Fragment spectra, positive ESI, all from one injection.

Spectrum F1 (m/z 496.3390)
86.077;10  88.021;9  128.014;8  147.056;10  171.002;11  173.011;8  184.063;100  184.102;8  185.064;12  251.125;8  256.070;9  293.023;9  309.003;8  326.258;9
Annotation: Best ion formula, uncertain: C24H51NO7P+. This scan alone may not settle the call. RT = 398 s

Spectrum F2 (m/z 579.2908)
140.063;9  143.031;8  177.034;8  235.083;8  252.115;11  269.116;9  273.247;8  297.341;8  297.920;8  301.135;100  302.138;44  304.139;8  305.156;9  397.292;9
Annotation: Best ion formula, uncertain: C32H44NaO8+. This ion alone may not settle the call. Much of the strong signal is not assigned to this ion. RT = 437 s

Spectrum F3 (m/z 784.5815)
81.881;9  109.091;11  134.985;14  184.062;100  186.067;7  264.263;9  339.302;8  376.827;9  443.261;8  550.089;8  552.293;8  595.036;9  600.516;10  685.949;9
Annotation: Best ion formula, uncertain: C44H83NO8P+. This scan alone may not settle the call. RT = 451 s

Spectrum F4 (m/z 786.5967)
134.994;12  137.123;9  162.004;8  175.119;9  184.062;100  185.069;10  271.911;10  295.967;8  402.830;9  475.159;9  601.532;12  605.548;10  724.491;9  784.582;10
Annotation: Best ion formula, uncertain: C44H85NO8P+. This scan alone may not settle the call. RT = 459 s

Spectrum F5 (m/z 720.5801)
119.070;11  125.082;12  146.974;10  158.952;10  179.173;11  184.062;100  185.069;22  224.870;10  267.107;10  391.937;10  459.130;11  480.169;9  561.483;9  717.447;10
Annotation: Best ion formula, uncertain: C43H78NO7+. This scan alone may not settle the call. Much of the strong signal is not assigned to this ion. RT = 483 s

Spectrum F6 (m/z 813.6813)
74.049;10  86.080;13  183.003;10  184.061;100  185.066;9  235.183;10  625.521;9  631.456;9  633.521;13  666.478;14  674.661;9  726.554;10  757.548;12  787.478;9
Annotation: Best ion formula, uncertain: C47H94N2O6P+. This scan alone may not settle the call. RT = 503 s

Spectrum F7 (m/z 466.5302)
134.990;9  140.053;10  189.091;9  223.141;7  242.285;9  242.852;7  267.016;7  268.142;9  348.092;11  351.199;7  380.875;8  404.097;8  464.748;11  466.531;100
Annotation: Best ion formula, uncertain: C32H68N+. This scan alone may not settle the call. RT = 515 s

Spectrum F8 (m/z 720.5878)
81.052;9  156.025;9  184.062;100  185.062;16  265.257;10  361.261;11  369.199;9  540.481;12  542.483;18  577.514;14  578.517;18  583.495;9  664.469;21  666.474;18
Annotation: Best ion formula, uncertain: C40H83NO7P+. This scan alone may not settle the call. Much of the strong signal is not assigned to this ion. RT = 515 s

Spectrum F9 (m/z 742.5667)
135.101;11(C6H15O3+)  146.968;18  153.158;11  184.063;100  265.252;12(C18H33O+)  286.702;9  504.507;10  519.281;10  522.962;9  540.486;9  603.527;14  604.540;13(C35H75NO4P+)  665.477;10  683.496;12(C37H73NaO7P+)
Annotation: Best ion formula, uncertain: C40H82NNaO7P+. This ion alone may not settle the call. Estimated probability 0.56. RT = 516 s

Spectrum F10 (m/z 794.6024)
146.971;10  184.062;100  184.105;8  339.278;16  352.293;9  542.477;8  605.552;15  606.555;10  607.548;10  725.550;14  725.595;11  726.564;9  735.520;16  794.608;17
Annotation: Best ion formula, uncertain: C46H85NO7P+. This scan alone may not settle the call. RT = 542 s

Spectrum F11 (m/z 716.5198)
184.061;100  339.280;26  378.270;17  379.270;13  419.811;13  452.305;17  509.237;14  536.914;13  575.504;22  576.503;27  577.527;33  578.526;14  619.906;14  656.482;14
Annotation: A weak lead: PE 34:2, C39H74NO8P, [M+H]+. RT = 574 s

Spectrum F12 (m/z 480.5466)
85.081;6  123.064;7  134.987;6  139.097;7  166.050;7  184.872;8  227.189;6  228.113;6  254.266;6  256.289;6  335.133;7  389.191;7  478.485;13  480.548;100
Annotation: Best ion formula, uncertain: C33H70N+. This scan alone may not settle the call. RT = 578 s

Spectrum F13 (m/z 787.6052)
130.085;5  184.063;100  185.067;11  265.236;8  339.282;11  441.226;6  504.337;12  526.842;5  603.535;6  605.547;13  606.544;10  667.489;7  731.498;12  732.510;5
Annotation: Best ion formula, uncertain: C44H85NO8P+. What was isolated is the M+1 isotope of that ion. RT = 580 s

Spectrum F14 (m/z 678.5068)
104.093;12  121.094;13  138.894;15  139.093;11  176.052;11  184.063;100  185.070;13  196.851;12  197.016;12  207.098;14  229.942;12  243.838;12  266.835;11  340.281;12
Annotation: Best ion formula, uncertain: C36H73NO8P+. This scan alone may not settle the call. RT = 590 s

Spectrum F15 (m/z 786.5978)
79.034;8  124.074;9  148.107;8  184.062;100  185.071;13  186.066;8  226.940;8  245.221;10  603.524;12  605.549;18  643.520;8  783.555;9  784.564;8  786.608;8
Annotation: Composition C44H85NO8P+; not identified further. This scan alone may not settle the call. Much of the strong signal is not assigned to this ion. RT = 592 s

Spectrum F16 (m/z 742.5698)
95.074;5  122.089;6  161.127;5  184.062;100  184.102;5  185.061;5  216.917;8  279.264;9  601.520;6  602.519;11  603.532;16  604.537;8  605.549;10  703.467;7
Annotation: Best ion formula, uncertain: C42H81NO7P+. This scan alone may not settle the call. RT = 592 s

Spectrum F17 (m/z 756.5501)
105.053;22  146.969;52  184.063;100  185.067;15  307.864;15  337.097;99  361.267;21  362.268;22  392.278;19  441.299;18(C21H46O7P+)  551.500;17  697.476;32(C37H71NaO8P+)  698.470;17(C36H70NNaO8P+)  756.559;19(precursor)
Annotation: Best ion formula, uncertain: C40H80NNaO8P+. Estimated probability 0.68. RT = 611 s

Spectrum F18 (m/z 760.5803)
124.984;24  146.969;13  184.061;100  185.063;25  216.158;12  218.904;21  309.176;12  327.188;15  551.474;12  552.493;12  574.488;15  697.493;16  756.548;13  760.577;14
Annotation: Best ion formula, uncertain: C42H83NO8P+. This scan alone may not settle the call. RT = 617 s

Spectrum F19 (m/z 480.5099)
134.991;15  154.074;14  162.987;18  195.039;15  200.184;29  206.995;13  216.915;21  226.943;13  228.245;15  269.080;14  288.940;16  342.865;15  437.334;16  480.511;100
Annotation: Best ion formula, uncertain: C32H66NO+. This scan alone may not settle the call. Much of the strong signal is not assigned to this ion. RT = 682 s

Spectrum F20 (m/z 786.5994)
84.069;8  104.091;7  146.962;7  158.949;11  184.061;100  185.068;14(C8H11NO4+•)  260.963;8  326.991;7  603.535;13(C39H71O4+)  604.526;7  605.548;27(C39H73O4+)  631.841;8  782.596;8  786.596;11(precursor)
Annotation: Best ion formula, uncertain: C44H85NO8P+. This scan alone may not settle the call. Estimated probability 0.80. RT = 798 s

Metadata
Source: Homo sapiens
MS platform: maXis
Study design: Cross-sectional and some longitudinal sputum samples from adult patients were profiled by untargeted LC-MS/MS to relate sputum metabolome to disease severity and microbiome. Samples were extracted with ethyl acetate/methanol and with ethanol.
Material: sputum
Method: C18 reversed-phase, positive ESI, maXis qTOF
Study: Cross Sectional CF Sputum Samples
Tags: cystic fibrosis, sputum
MassIVE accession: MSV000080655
